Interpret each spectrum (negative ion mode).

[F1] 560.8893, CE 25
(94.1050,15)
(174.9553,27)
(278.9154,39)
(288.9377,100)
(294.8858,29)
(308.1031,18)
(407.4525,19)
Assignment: Likely inorganic or metal-containing ion. Confidence 0.80. The spectrum may be mixed. It comes off at 5.4 min.

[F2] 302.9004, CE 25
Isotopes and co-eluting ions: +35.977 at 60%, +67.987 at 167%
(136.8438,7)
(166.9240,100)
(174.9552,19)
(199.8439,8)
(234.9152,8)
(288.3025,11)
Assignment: Likely inorganic or metal-containing ion. This scan alone may not settle the call. Confidence 0.78. It comes off at 5.4 min.

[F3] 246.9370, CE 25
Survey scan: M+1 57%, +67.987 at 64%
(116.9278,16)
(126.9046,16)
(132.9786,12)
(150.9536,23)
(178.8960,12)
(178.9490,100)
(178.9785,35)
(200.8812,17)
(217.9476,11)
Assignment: Likely inorganic or metal-containing ion. Confidence 0.80. It comes off at 5.4 min.

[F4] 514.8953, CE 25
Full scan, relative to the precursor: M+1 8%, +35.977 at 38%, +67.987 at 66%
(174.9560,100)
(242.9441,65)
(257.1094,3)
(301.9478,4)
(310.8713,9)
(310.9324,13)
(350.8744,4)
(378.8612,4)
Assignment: Likely inorganic or metal-containing ion. Confidence 0.80. It comes off at 5.4 min.

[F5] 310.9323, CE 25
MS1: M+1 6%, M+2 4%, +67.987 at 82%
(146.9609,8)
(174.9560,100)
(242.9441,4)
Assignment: Likely inorganic or metal-containing ion. Confidence 0.80. It comes off at 5.4 min.

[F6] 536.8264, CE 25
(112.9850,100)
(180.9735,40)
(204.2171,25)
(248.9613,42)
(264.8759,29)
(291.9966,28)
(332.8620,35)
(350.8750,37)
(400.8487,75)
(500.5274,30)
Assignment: Likely inorganic or metal-containing ion. Confidence 0.65. The spectrum may be mixed. It comes off at 5.4 min.

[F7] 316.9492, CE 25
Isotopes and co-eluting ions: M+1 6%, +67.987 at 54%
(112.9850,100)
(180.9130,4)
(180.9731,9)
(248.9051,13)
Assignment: Likely inorganic or metal-containing ion. Confidence 0.80. It comes off at 5.4 min.

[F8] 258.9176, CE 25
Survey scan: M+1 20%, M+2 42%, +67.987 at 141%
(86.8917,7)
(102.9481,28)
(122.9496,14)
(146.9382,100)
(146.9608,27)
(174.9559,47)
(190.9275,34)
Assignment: Likely inorganic or metal-containing ion. Confidence 0.80. It comes off at 5.4 min.

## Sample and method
Species: Homo sapiens
Mass spectrometer: ABI Sciex 6600 TripleTOF
Strain: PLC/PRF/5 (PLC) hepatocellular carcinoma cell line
Material: Cultured cells
Genotype: wild type
Run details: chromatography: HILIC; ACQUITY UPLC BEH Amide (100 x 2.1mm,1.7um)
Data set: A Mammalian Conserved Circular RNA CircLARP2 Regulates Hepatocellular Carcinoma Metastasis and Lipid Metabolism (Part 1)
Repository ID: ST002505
